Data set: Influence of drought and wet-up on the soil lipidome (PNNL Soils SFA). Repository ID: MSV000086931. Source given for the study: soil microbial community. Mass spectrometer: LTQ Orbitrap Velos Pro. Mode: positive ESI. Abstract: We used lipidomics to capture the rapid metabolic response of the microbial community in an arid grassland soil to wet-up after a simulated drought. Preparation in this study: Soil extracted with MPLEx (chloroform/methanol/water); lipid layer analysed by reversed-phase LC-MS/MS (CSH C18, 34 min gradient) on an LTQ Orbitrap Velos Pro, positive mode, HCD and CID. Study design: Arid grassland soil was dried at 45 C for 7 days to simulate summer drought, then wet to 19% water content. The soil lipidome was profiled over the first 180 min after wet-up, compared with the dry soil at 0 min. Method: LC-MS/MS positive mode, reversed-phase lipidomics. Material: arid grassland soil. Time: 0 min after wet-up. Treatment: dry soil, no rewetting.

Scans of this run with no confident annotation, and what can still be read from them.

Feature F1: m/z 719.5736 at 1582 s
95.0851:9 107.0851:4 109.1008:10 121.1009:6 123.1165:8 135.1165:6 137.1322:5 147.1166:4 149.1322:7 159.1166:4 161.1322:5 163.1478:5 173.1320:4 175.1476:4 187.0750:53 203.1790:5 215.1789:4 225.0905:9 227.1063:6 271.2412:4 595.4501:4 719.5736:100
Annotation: C51H75O2+; most likely C51H74O2 as [M+H]+. No structure assigned. Class: Prenol lipids. (p = 0.75).
Candidates for C51H74O2 [M+H]+, with the chance of each: CC(C)=CCCC(C)=CCCC(C)=CCCC(C)=CCCC(C)=CCCC(C)=CCCC(C)=CCCC(C)CCC1=C(C)C(=O)c2ccccc2C1=O (0.29); something else (0.71)
Peak assignments: 95.0851 C7H11+; 107.0851 C8H11+; 109.1008 C8H13+; 121.1009 C9H13+; 123.1165 C9H15+; 135.1165 C10H15+; 137.1322 C10H17+; 147.1166 C11H15+; 149.1322 C11H17+; 159.1166 C12H15+; 161.1322 C12H17+; 163.1478 C12H19+; 173.1320 C13H17+; 175.1476 C13H19+; 187.0750 C12H11O2+; 203.1790 C15H23+; 215.1789 C16H23+; 225.0905 C15H13O2+; 227.1063 C15H15O2+; 271.2412 C20H31+; 595.4501 C42H59O2+; 719.5736 C51H75O2+ (precursor)

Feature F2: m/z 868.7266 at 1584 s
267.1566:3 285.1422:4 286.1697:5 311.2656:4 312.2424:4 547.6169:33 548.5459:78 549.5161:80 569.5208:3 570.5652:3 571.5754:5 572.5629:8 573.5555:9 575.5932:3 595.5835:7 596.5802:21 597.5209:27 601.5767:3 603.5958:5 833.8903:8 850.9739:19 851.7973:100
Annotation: Tentative composition C55H96NO6+. What was isolated is the M+2 isotope of that ion.

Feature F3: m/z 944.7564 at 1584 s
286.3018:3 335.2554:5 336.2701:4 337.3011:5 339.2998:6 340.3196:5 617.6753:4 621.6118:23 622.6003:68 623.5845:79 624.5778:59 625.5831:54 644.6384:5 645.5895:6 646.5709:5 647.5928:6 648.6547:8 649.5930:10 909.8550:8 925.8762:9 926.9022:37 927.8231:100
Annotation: Tentative composition C61H100NO6+. What was isolated is the M+2 isotope of that ion.

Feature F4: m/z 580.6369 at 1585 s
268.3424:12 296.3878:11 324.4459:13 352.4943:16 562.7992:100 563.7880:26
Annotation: Likely inorganic or metal-containing ion. This scan alone may not settle the call. (p = 0.78)

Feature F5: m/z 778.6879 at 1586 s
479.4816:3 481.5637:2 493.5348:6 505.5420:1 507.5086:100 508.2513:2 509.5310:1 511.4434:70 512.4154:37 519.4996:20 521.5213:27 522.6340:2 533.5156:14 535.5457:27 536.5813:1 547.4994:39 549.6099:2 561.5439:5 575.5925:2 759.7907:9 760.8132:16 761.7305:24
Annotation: Ion formula C48H92NO6+; adduct and structure open. This scan alone may not settle the call.

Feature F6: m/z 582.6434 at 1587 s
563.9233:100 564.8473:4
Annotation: Likely inorganic or metal-containing ion. This scan alone may not settle the call. (p = 0.78)

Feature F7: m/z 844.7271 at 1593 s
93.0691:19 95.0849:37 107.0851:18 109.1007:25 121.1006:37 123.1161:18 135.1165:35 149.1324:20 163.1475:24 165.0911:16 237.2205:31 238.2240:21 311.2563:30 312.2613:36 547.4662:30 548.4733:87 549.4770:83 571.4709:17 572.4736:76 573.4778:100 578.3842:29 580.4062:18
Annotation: Tentative composition C53H96NO6+. What was isolated is the M+2 isotope of that ion.

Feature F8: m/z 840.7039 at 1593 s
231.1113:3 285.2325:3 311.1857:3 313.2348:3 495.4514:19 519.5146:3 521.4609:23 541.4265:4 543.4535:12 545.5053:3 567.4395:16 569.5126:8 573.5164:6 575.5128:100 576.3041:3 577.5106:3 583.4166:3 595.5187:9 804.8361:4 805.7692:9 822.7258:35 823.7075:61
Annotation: Tentative composition C53H94NO6+.
